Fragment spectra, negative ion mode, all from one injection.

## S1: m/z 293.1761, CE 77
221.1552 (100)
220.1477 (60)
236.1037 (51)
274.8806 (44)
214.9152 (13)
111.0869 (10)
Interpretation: The ion is C17H25O4-. A better scan would help confirm this. Estimated probability 0.98. tR 17.6 min.
Possible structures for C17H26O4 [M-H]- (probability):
  36% Embelin, CCCCCCCC=CCCc1c(O)c(O)cc(O)c1O
  64% none of these
Assigned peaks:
  221.1552 C14H21O2- (loss of C3H4O2)
  220.1477 C14H20O2-•

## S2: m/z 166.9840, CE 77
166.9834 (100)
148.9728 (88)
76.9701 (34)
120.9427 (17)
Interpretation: Reads as inorganic or metal-containing ion. Estimated probability 0.80. tR 17.6 min.

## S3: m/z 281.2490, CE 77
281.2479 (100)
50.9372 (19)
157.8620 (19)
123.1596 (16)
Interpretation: The ion is C18H33O2-. tR 17.6 min.

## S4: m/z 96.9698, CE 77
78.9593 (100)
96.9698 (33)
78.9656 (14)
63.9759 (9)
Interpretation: Best ion formula, uncertain: CH2ClO3-. Estimated probability 0.89. tR 17.6 min.
Possible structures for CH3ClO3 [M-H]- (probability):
  37% chloromethanetriol, OC(O)(O)Cl
  63% none of these
Assigned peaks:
  96.9698 CH2ClO3- precursor
  78.9593 CClO2- (loss of H2O)

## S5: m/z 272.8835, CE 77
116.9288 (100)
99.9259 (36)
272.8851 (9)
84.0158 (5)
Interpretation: Reads as inorganic or metal-containing ion. A better scan would help confirm this. Estimated probability 0.78. tR 17.6 min.

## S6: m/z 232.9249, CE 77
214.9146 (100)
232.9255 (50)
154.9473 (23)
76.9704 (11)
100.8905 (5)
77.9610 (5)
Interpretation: Reads as inorganic or metal-containing ion. Estimated probability 0.80. tR 17.6 min.

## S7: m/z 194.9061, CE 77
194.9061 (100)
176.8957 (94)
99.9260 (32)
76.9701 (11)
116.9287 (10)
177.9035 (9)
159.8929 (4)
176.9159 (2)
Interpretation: Reads as inorganic or metal-containing ion. Estimated probability 0.80. tR 17.6 min.

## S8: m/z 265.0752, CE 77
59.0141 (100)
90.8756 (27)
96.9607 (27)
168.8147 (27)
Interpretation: Best ion formula, uncertain: C10H17O6S-. Estimated probability 0.53. tR 17.6 min.
Assigned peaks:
  96.9607 HO4S-
  59.0141 C2H3O2-

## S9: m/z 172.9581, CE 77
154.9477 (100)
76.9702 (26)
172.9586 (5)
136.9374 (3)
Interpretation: Best ion formula, uncertain: C2H5O5S2-. Another ion of the same compound would help confirm this. Estimated probability 0.86. tR 17.6 min.
Assigned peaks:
  172.9586 C2H5O5S2- precursor
  154.9477 C2H3O4S2- (loss of H2O)
  76.9702 CHO2S- (loss of CH4O3S)

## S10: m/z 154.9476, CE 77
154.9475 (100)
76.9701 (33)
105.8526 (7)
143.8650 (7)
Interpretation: Best ion formula, uncertain: C2H3O4S2-. Estimated probability 0.62. The spectrum may be mixed. tR 17.6 min.
Assigned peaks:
  154.9475 C2H3O4S2- precursor
  76.9701 CHO2S- (loss of CH2O2S)

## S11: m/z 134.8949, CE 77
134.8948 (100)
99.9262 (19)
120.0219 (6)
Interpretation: Reads as inorganic or metal-containing ion. A better scan would help confirm this. Estimated probability 0.78. tR 17.6 min.

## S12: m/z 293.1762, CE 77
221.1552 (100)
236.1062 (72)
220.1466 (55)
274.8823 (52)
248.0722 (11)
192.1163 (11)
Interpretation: Formula candidates: C17H25O4-, score 0.90. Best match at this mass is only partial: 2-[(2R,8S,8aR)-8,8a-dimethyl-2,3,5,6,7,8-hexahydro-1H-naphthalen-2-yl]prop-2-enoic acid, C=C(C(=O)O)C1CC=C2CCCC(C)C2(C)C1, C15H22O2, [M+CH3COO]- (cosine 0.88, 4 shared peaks). tR 17.6 min.

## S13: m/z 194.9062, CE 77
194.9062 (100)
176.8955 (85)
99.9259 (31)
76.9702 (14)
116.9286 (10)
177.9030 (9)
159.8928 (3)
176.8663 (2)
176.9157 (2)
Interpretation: Reads as inorganic or metal-containing ion. Estimated probability 0.80. tR 17.6 min.

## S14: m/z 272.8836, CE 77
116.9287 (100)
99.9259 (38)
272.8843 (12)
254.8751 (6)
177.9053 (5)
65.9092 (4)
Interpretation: Reads as inorganic or metal-containing ion. A better scan would help confirm this. Estimated probability 0.78. tR 17.6 min.

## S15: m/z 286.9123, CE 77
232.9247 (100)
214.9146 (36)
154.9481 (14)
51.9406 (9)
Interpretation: Reads as inorganic or metal-containing ion. A better scan would help confirm this. Estimated probability 0.78. tR 17.6 min.

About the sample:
Sample origin: Escherichia coli
Mass spectrometer: Thermo Orbitrap Exploris 240
This injection: dose: 4x MIC; strain: clinical isolate; material: bacterial cell pellet; time: 4 h
Dataset: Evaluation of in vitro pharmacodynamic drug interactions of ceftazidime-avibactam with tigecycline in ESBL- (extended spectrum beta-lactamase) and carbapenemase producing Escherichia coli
